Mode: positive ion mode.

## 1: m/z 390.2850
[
81.0701/175 C6H9+
83.0857/178 C6H11+
93.0701/52 C7H9+
95.0856/211 C7H11+
97.0650/47 C6H9O+
97.1012/243 C7H13+
99.0804/92 C6H11O+
107.0857/77 C8H11+
109.1012/169 C8H13+
111.0808/46 C7H11O+
111.1170/124 C8H15+
119.0855/73 C9H11+
121.1013/75 C9H13+
123.1169/83 C9H15+
125.0963/41 C8H13O+
125.1326/48 C9H17+
133.1011/114 C10H13+
135.1169/74 C10H15+
137.0961/87 C9H13O+
137.1325/42 C10H17+
147.1172/71 C11H15+
149.1329/75 C11H17+
151.1116/43 C10H15O+
161.1326/58 C12H17+
163.1479/55 C12H19+
169.1223/43 C10H17O2+
175.1484/57 C13H19+
193.1225/40 C12H17O2+ (loss of C8H23NO4)
245.2264/116 C18H29+ (loss of C2H11NO6)
257.1536/56
263.2372/128 C18H31O+ (loss of C2H9NO5)
281.2468/73 C18H33O2+ (loss of C2H7NO4)
299.2581/423 C18H35O3+ (loss of C2H5NO3)
355.2844/1000
]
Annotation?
Tentative composition C20H40NO6+. Eluted at 10.3 min.

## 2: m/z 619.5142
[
79.0543/51 C6H7+
81.0701/722 C6H9+
83.0857/590 C6H11+
85.0648/79 C5H9O+
85.1013/77 C6H13+
93.0701/52 C7H9+
95.0856/942 C7H11+
97.1012/818 C7H13+
109.1012/610 C8H13+
111.1169/453 C8H15+
121.1012/131 C9H13+
123.1169/376 C9H15+
125.1321/145 C9H17+
135.1168/166 C10H15+
137.1324/154 C10H17+
149.1324/62 C11H17+
151.1481/73 C11H19+
165.1645/60 C12H21+
373.3826/62
407.4246/52 C28H55O+
409.4063/42
415.4304/479
433.4404/1000
451.4524/88 C30H59O2+ (loss of C5H12O6)
487.4712/46 C30H63O4+ (loss of C5H8O4)
]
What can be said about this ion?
Ion C35H71O8+, likely [M+H]+ of C35H70O8; structure open. Eluted at 11.9 min.

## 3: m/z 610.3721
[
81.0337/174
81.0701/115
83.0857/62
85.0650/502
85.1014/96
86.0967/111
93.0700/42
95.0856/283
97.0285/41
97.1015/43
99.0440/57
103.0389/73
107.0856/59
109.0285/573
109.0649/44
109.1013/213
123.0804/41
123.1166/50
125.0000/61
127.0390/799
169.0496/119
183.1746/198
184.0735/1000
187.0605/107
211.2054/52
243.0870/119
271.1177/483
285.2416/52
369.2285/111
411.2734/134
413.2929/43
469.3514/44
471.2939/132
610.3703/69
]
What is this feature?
Ranked ion formulas (unconfirmed): C29H57NO10P+ (96% of fragment height). If right, neutral C29H56NO10P, [M+H]+. Under C29H57NO10P+: peaks explained: 469.3514 C27H49O6+, 411.2734 C23H39O6+, 285.2416 C17H33O3+, 271.1177 C13H19O6+, 243.0870 C11H15O6+, 211.2054 C14H27O+, 187.0605 C8H11O5+, 184.0735 C5H15NO4P+, 183.1746 C12H23O+, 169.0496 C8H9O4+, 127.0390 C6H7O3+, 125.0000 C2H6O4P+, 123.1166 C9H15+, 123.0804 C8H11O+, 109.1013 C8H13+, 109.0649 C7H9O+, 109.0285 C6H5O2+, 107.0856 C8H11+, 103.0389 C4H7O3+, 99.0440 C5H7O2+, 97.1015 C7H13+, 97.0285 C5H5O2+, 95.0856 C7H11+, 93.0700 C7H9+, 86.0967 C5H12N+, 85.1014 C6H13+, 85.0650 C5H9O+, 83.0857 C6H11+, 81.0701 C6H9+, 81.0337 C5H5O+. Eluted at 10.4 min.

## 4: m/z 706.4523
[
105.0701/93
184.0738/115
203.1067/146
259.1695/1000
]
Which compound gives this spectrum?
Ranked ion formulas (unconfirmed): C39H64NO10+ (89% of fragment height). Under C39H64NO10+: fragment formulas: 259.1695 C17H23O2+, 203.1067 C13H15O2+, 105.0701 C8H9+. Eluted at 10.5 min.

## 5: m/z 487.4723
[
79.0546/50 C6H7+
81.0701/898 C6H9+
83.0858/602 C6H11+
85.0650/84 C5H9O+
85.1011/81 C6H13+
93.0698/57 C7H9+
95.0857/1000 C7H11+
97.1013/819 C7H13+
107.0853/68 C8H11+
109.1013/652 C8H13+
111.1170/339 C8H15+
121.1011/143 C9H13+
123.1169/388 C9H15+
125.1328/162 C9H17+
135.0808/61
135.1169/118 C10H15+
137.1331/176 C10H17+
149.1330/118 C11H17+
151.1489/80 C11H19+
165.1638/43 C12H21+
314.1742/49
314.2325/72
314.2746/89
314.3051/42
415.4312/332 C30H55+ (loss of H8O4)
433.4403/778 C30H57O+ (loss of 3 H2O)
451.4514/55 C30H59O2+ (loss of 2 H2O)
]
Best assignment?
[M+H]+ of C30H62O4; a weak lead is triacontane-1,3,27,29-tetrol, CC(O)CC(O)CCCCCCCCCCCCCCCCCCCCCCCC(O)CCO or something close to it. Class: Fatty Acyls. Eluted at 11.6 min.
Structure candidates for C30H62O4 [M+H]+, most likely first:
  triacontane-1,3,27,29-tetrol, CC(O)CC(O)CCCCCCCCCCCCCCCCCCCCCCCC(O)CCO 0.14
  none of these 0.86

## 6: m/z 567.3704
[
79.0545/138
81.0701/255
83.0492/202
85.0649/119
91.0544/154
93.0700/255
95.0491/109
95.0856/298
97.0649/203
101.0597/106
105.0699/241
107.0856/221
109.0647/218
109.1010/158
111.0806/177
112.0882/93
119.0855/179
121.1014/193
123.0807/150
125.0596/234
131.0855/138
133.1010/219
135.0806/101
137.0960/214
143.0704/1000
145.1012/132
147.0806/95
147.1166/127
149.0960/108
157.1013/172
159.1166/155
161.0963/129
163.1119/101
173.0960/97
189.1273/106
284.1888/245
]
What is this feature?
By mass alone: 163.1119 C11H15O+, 159.1166 C12H15+, 157.1013 C12H13+, 149.0960 C10H13O+, 147.1166 C11H15+, 145.1012 C11H13+, 143.0704 C7H11O3+, 137.0960 C9H13O+, 135.0806 C9H11O+, 133.1010 C10H13+, 131.0855 C10H11+, 125.0596 C7H9O2+, 123.0807 C8H11O+, 121.1014 C9H13+, 119.0855 C9H11+, 111.0806 C7H11O+, 109.1010 C8H13+, 109.0647 C7H9O+, 107.0856 C8H11+, 105.0699 C8H9+, 101.0597 C5H9O2+, 97.0649 C6H9O+, 95.0856 C7H11+, 95.0491 C6H7O+, 93.0700 C7H9+, 91.0544 C7H7+, 85.0649 C5H9O+, 83.0492 C5H7O+, 81.0701 C6H9+, 79.0545 C6H7+. Eluted at 10.3 min.

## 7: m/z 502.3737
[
79.0543/175 C6H7+
81.0700/426 C6H9+
83.0493/185 C5H7O+
89.0598/912
93.0699/281 C7H9+
95.0491/423 C6H7O+
95.0856/414 C7H11+
97.0648/176 C6H9O+
101.0597/170 C5H9O2+
105.0700/226 C8H9+
107.0855/343 C8H11+
109.0647/313 C7H9O+
109.1013/673 C8H13+
121.0648/227 C8H9O+
121.1014/320 C9H13+
123.0804/233 C8H11O+
123.1170/237 C9H15+
131.0856/164 C10H11+
133.0860/1000
133.1006/291 C10H13+
135.0801/168 C9H11O+
135.1169/200 C10H15+
141.0912/163 C8H13O2+
145.1014/207 C11H13+
149.0962/182 C10H13O+
151.1118/224 C10H15O+
157.1011/196 C12H13+
159.1170/205 C12H15+
163.1118/170 C11H15O+
169.0860/227 C9H13O3+
177.1273/168 C12H17O+
179.1069/269 C11H15O2+
187.1116/164 C13H15O+
191.1796/280 C14H23+
193.1227/169 C12H17O2+
248.0555/237
]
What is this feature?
Tentative composition C27H52NO7+. Eluted at 10.2 min.

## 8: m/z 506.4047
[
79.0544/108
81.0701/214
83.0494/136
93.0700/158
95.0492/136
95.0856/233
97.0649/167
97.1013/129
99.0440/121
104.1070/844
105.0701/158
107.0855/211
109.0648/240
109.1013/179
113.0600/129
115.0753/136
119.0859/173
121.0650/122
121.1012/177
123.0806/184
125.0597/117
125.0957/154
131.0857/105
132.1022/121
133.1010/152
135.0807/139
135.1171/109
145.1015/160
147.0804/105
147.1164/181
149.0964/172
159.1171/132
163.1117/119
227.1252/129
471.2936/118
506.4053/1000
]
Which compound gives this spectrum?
Ranked ion formulas (unconfirmed): C27H56NO7+ (95% of fragment height). Under C27H56NO7+: assigned ions: 163.1117 C11H15O+, 159.1171 C12H15+, 149.0964 C10H13O+, 147.1164 C11H15+, 147.0804 C10H11O+, 145.1015 C11H13+, 135.1171 C10H15+, 135.0807 C9H11O+, 133.1010 C10H13+, 131.0857 C10H11+, 125.0957 C8H13O+, 125.0597 C7H9O2+, 123.0806 C8H11O+, 121.1012 C9H13+, 121.0650 C8H9O+, 119.0859 C9H11+, 115.0753 C6H11O2+, 113.0600 C6H9O2+, 109.1013 C8H13+, 109.0648 C7H9O+, 107.0855 C8H11+, 105.0701 C8H9+, 99.0440 C5H7O2+, 97.1013 C7H13+, 97.0649 C6H9O+, 95.0856 C7H11+, 95.0492 C6H7O+, 93.0700 C7H9+, 83.0494 C5H7O+, 81.0701 C6H9+, 79.0544 C6H7+. Eluted at 10.0 min.

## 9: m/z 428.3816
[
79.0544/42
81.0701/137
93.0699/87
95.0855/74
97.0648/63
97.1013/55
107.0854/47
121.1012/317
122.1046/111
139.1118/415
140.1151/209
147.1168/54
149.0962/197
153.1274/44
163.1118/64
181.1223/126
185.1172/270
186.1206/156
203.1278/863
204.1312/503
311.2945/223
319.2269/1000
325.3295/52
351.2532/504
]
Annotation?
Tentative composition C26H51O4+. What was isolated is the M+1 isotope of that ion. Eluted at 10.5 min.

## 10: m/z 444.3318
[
81.0700/66 C6H9+
91.0542/63 C7H7+
107.0856/52 C8H11+
109.1013/56 C8H13+
123.1168/45 C9H15+
133.1012/225 C10H13+
137.0960/43 C9H13O+
149.0961/51 C10H13O+
151.1118/280 C10H15O+
179.1065/90 C11H15O2+
181.1225/116 C11H17O2+
183.1381/89 C11H19O2+
201.1484/63 C11H21O3+
215.1643/172 C12H23O3+
305.2115/75
331.2271/72 C21H31O3+ (loss of C3H15NO3)
335.2220/186
337.2374/557
363.2531/958 C22H35O4+ (loss of C2H11NO2)
395.2793/1000 C23H39O5+ (loss of CH7NO)
]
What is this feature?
Ion C24H46NO6+, likely [M+NH4]+ of C24H42O6; structure open. Eluted at 10.8 min.

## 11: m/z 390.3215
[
81.0701/286 C6H9+
85.0650/170 C5H9O+
91.0543/162 C7H7+
95.0492/165 C6H7O+
95.0856/434 C7H11+
101.0597/186 C5H9O2+
107.0855/288 C8H11+
109.1010/272 C8H13+
111.0440/160 C6H7O2+
113.0960/189 C7H13O+
121.1014/363 C9H13+
123.0805/214 C8H11O+
123.1169/175 C9H15+
125.0599/1000 C7H9O2+
125.0962/210 C8H13O+
129.0548/206 C6H9O3+
133.1013/189 C10H13+
135.1169/168 C10H15+
137.0598/208 C8H9O2+
137.0960/202 C9H13O+
139.0752/163 C8H11O2+
139.1116/185 C9H15O+
143.0707/157 C7H11O3+
147.1168/174 C11H15+
149.0963/172 C10H13O+
149.1324/165 C11H17+
171.1167/162 C13H15+
181.1226/194 C11H17O2+
182.1258/174
277.2173/331 C18H29O2+ (loss of C3H15NO3)
291.1952/212
295.2273/159 C18H31O3+ (loss of C3H13NO2)
309.2428/556 C19H33O3+ (loss of C2H11NO2)
323.2213/170
327.1948/245
373.2003/193
]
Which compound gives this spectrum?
Tentative composition C21H44NO5+. Another ion of the same compound would help confirm this. Eluted at 10.0 min.

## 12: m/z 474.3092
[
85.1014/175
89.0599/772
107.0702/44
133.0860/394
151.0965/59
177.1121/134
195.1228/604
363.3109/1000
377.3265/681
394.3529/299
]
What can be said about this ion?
Ranked ion formulas (unconfirmed): C23H45N3O5P+ (83% of fragment height). Precursor loses SO3 to 394.3529. By mass alone: 151.0965 C6H15O4+, 133.0860 C6H13O3+, 89.0599 C4H9O2+, 85.1014 C6H13+. Eluted at 12.0 min.

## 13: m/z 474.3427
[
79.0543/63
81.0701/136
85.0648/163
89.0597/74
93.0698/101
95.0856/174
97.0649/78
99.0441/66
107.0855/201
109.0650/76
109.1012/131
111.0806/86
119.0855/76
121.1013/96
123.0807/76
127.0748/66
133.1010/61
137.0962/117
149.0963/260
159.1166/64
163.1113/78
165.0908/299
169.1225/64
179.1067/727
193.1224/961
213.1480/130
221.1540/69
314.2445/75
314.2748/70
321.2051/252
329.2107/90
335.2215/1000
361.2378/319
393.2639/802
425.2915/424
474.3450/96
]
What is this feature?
Ranked ion formulas (unconfirmed): C25H48NO7+ (73% of fragment height). By mass alone: 169.1225 C10H17O2+, 159.1166 C12H15+, 149.0963 C10H13O+, 137.0962 C9H13O+, 133.1010 C10H13+, 123.0807 C8H11O+, 121.1013 C9H13+, 119.0855 C9H11+, 111.0806 C7H11O+, 109.1012 C8H13+, 109.0650 C7H9O+, 107.0855 C8H11+, 99.0441 C5H7O2+, 97.0649 C6H9O+, 95.0856 C7H11+, 93.0698 C7H9+, 89.0597 C4H9O2+, 85.0648 C5H9O+, 81.0701 C6H9+, 79.0543 C6H7+. Eluted at 10.7 min.

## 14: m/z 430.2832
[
85.1012/227 C6H13+
89.0598/402 C4H9O2+
133.0859/175 C6H13O3+
151.0966/1000 C6H15O4+
319.2849/58 C18H39O4+ (loss of CH5NO3S)
333.3000/633 C19H41O4+ (loss of H3NO3S)
]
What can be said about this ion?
[M+NH4]+ of C19H40O7S; probably 2-[2-(2-tridecoxyethoxy)ethoxy]ethyl hydrogen sulfate, CCCCCCCCCCCCCOCCOCCOCCOS(=O)(=O)O or a near isomer. Class: Organic sulfuric acids and derivatives. Eluted at 11.8 min.
Structure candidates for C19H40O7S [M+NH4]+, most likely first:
  2-[2-(2-tridecoxyethoxy)ethoxy]ethyl hydrogen sulfate, CCCCCCCCCCCCCOCCOCCOCCOS(=O)(=O)O 0.72
  none of these 0.28

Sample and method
Source given for the study: Ocean Environmental Samples
Mass spectrometer: Q Exactive
Study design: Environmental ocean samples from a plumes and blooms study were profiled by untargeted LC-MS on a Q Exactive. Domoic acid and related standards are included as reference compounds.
Method: Q Exactive LC-MS
Study: 220420 PlumesBlooms EnvMetabOrbi
